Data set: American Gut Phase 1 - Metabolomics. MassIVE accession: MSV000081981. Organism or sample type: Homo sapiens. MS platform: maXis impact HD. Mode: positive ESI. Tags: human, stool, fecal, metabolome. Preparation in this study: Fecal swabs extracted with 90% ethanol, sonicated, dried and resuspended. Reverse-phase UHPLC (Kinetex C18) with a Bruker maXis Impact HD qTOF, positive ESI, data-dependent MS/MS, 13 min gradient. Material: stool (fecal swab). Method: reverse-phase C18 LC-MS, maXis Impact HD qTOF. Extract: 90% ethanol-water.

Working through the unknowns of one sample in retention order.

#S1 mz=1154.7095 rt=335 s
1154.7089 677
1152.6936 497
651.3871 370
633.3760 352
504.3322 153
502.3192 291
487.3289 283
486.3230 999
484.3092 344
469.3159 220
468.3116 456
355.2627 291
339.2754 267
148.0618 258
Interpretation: Small ions: 148.0618 C6H6N5+. No formula scored well. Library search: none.

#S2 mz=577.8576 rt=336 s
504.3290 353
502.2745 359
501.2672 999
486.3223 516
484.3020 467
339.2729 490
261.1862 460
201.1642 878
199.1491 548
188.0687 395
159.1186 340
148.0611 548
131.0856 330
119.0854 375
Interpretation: Small ions: 131.0856 C10H11+, 119.0854 C9H11+. No formula scored well. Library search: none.

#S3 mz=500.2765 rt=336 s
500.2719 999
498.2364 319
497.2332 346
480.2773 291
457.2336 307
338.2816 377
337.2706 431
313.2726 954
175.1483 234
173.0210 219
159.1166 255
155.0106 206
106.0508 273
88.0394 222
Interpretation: Small ions: 159.1166 C12H15+, 88.0394 C3H6NO2+. No formula scored well. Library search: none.

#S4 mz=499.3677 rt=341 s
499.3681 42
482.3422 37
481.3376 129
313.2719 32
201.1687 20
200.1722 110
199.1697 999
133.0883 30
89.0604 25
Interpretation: Tentative formulas, best first: C26H51N4O3S+ (66% of fragment height). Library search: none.

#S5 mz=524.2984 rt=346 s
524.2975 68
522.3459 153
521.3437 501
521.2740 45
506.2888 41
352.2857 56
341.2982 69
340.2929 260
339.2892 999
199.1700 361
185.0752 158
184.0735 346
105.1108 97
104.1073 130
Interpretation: Ion C24H47NO9P+, likely [M+H]+ of C24H46NO9P; structure open. Likely class: Glycerophospholipids. Estimated probability 0.83.
Assigned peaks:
524.2975 = C24H47NO9P+ precursor
506.2888 = C24H45NO8P+ (H2O lost)
352.2857 = C21H38NO3+
339.2892 = C21H39O3+
199.1700 = C12H23O2+
184.0735 = C5H15NO4P+
104.1073 = C5H14NO+

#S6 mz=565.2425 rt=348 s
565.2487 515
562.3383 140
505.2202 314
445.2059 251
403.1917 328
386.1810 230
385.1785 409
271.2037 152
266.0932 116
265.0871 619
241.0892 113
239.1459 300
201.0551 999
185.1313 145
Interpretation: Precursor loses C2H4O2 to 505.2202, C6H12O6 to 385.1785. No formula scored well. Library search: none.

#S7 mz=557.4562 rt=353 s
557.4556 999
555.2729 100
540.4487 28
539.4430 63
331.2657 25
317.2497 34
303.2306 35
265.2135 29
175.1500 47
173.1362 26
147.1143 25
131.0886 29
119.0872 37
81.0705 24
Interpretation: Tentative composition C36H61O4+.

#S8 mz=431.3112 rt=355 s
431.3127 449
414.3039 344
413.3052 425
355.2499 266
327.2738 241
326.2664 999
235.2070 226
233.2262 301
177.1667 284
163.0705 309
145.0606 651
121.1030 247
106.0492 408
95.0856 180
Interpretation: Tentative composition C22H43N2O6+. This scan alone may not settle the call.

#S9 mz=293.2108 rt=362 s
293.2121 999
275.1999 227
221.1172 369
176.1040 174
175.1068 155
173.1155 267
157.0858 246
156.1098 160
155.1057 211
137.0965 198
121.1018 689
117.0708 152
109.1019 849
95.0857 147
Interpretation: Tentative composition C18H29O3+. Estimated probability 0.89.
Assigned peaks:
293.2121 = C18H29O3+ precursor
275.1999 = C18H27O2+ (H2O lost)
221.1172 = C13H17O3+ (C5H12 lost)
157.0858 = C8H13O3+
137.0965 = C9H13O+
121.1018 = C9H13+
117.0708 = C9H9+
109.1019 = C8H13+
95.0857 = C7H11+

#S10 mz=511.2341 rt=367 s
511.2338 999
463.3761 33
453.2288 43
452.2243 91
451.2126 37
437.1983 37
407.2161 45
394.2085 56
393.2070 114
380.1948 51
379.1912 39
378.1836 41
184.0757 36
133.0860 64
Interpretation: Precursor loses C2H4O2 to 451.2126, C5H8O4 to 379.1912. Small ions: 133.0860 C6H13O3+. Commonly read as 133.0860 (polyethylene glycol unit), though other structures fit. No formula scored well. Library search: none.

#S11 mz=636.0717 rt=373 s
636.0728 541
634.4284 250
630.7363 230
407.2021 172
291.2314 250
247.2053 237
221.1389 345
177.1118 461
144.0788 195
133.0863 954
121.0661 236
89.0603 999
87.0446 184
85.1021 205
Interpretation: Small ions: 133.0863 C6H13O3+, 89.0603 C4H9O2+, 87.0446 C4H7O2+. Commonly read as 133.0863 (polyethylene glycol unit), 89.0603 (polyethylene glycol unit), though other structures fit. No formula scored well. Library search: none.

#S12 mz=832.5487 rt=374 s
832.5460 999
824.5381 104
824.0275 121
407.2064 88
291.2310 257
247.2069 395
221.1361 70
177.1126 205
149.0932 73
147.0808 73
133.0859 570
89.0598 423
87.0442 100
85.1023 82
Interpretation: Small ions: 133.0859 C6H13O3+, 89.0598 C4H9O2+, 87.0442 C4H7O2+. Commonly read as 133.0859 (polyethylene glycol unit), 89.0598 (polyethylene glycol unit), though other structures fit. No formula scored well. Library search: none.

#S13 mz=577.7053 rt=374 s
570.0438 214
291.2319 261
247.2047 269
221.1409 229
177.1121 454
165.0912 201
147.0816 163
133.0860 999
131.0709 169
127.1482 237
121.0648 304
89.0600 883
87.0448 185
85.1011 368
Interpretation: Small ions: 133.0860 C6H13O3+, 131.0709 C6H11O3+, 127.1482 C9H19+, 121.0648 C8H9O+, 89.0600 C4H9O2+, 87.0448 C4H7O2+, 85.1011 C6H13+. Commonly read as 133.0860 (polyethylene glycol unit), 89.0600 (polyethylene glycol unit), though other structures fit. No formula scored well. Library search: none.

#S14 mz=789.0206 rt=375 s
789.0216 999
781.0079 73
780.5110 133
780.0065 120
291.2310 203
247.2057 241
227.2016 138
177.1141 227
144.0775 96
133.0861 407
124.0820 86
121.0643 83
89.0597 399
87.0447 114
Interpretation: Small ions: 133.0861 C6H13O3+, 89.0597 C4H9O2+, 87.0447 C4H7O2+. Commonly read as 133.0861 (polyethylene glycol unit), 89.0597 (polyethylene glycol unit), though other structures fit. No formula scored well. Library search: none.

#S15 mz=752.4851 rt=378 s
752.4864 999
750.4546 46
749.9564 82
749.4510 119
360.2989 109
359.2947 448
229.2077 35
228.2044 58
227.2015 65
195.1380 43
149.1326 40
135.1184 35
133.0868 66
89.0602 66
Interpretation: Small ions: 149.1326 C11H17+, 133.0868 C6H13O3+, 89.0602 C4H9O2+. No formula scored well. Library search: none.

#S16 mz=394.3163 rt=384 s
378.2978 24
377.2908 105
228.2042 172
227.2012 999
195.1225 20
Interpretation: Ion C20H44NO6+, likely [M+NH4]+ of C20H40O6; structure open. Some main peaks are unassigned, so the spectrum may be mixed.

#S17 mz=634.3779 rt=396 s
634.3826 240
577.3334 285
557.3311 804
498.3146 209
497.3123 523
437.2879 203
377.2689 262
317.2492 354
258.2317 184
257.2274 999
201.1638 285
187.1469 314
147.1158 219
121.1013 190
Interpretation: Small ions: 121.1013 C9H13+. No formula scored well. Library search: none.

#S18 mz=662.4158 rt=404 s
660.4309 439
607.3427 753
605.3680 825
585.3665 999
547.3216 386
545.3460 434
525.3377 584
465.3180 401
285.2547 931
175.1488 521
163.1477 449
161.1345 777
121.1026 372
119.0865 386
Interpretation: Tentative composition C34H61O12+. The selected precursor is its M+1 isotope peak.

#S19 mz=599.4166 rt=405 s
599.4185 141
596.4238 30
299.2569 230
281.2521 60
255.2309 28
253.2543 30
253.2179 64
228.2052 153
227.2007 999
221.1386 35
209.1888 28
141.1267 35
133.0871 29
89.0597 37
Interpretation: Composition C33H59O9+; not identified further. This scan alone may not settle the call. Estimated probability 0.93.
Ranked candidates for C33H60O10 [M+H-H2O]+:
Nonoxynol-9, CCCCCCCCCc1ccc(OCCOCCOCCOCCOCCOCCOCCOCCOCCO)cc1, p=21%
something else, p=79%
Assigned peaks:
599.4185 = C33H59O9+ precursor
299.2569 = C18H35O3+
227.2007 = C14H27O2+

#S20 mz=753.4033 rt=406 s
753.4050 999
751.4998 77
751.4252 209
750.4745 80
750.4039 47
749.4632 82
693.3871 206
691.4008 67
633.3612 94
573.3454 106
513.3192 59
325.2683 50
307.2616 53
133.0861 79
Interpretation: Small ions: 133.0861 C6H13O3+. Commonly read as 133.0861 (polyethylene glycol unit), though other structures fit. No formula scored well. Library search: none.

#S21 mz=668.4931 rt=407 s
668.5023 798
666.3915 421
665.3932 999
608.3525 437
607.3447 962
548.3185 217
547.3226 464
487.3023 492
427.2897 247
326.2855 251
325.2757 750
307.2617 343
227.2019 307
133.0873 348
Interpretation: Tentative composition C34H70NO11+. The call may need more than this one scan.

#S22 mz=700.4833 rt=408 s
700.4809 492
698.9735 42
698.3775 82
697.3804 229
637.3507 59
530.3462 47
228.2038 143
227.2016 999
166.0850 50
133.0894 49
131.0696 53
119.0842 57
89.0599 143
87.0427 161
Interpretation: Tentatively CCCCCCCCCCCC(=O)OCCOCCOCCOCCOCCOCCOCCOCCOCCOCCOC(C)=O or a related isomer (C34H66O13, [M+NH4]+). This scan alone may not settle the call. Estimated probability 0.69.
Ranked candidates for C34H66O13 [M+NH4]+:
CCCCCCCCCCCC(=O)OCCOCCOCCOCCOCCOCCOCCOCCOCCOCCOC(C)=O, p=69%
CCCCCCCCCCCC(=O)OCCOCCOCCOCCOCCOCCOCCOCCOCCOCCC(=O)OC, p=3%
something else, p=28%
Assigned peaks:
700.4809 = C34H70NO13+ precursor
227.2016 = C14H27O2+
131.0696 = C6H11O3+
89.0599 = C4H9O2+

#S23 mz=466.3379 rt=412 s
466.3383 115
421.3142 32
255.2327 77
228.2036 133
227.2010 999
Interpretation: Tentatively CCCCCCCCCCCC(=O)OCCOCCOCCOCCOCCC(=O)O or a related isomer (C23H44O8, [M+NH4]+). Estimated probability 0.62.
Ranked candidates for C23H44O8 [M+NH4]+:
CCCCCCCCCCCC(=O)OCCOCCOCCOCCOCCC(=O)O, p=62%
CCCCCCCCCCCC(=O)OCCOCCOCCOCCOCC(=O)OC, p=14%
something else, p=24%
Assigned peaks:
466.3383 = C23H48NO8+ precursor
255.2327 = C16H31O2+
227.2010 = C14H27O2+

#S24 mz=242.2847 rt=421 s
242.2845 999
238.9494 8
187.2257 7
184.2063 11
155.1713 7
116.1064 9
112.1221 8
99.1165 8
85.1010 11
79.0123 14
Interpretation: Composition C16H36N+; not identified further.

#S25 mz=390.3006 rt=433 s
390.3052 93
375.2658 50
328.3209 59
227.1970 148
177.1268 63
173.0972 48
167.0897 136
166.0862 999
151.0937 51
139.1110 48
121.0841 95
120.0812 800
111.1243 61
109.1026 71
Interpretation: Tentatively Phe-C15:0, CCCCCCCCCCCCCCC(=O)NC(Cc1ccccc1)C(=O)O or a related isomer (C24H39NO3, [M+H]+). This scan alone may not settle the call. Estimated probability 0.50.
Ranked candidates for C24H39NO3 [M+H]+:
Phe-C15:0, CCCCCCCCCCCCCCC(=O)NC(Cc1ccccc1)C(=O)O, p=50%
something else, p=50%
Assigned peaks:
390.3052 = C24H40NO3+ precursor
177.1268 = C12H17O+
173.0972 = C12H13O+
166.0862 = C9H12NO2+
139.1110 = C9H15O+
120.0812 = C8H10N+

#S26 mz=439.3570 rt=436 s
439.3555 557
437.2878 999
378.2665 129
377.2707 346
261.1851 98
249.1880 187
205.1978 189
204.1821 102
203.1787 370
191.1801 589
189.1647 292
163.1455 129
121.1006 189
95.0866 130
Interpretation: Tentative composition C30H47O2+. This scan alone may not settle the call.

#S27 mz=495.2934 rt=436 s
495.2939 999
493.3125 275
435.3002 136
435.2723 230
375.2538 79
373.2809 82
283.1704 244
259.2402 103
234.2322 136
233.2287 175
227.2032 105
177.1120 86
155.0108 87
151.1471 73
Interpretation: Tentative composition C25H44NaO8+.

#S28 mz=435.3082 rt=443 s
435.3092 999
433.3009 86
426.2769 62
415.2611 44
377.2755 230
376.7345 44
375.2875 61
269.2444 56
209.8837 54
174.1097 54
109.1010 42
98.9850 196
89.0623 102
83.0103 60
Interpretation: Precursor loses C2H4O2 to 375.2875. Small ions: 109.1010 C8H13+. No formula scored well. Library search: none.

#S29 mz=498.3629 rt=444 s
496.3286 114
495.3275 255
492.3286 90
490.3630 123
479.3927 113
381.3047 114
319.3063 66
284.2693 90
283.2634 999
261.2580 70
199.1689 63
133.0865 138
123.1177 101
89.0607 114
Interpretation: Tentative composition C28H52NO4S+. This scan alone may not settle the call. Estimated probability 0.60.
Assigned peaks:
283.2634 = C18H35O2+
261.2580 = C19H33+
199.1689 = C12H23O2+
123.1177 = C9H15+
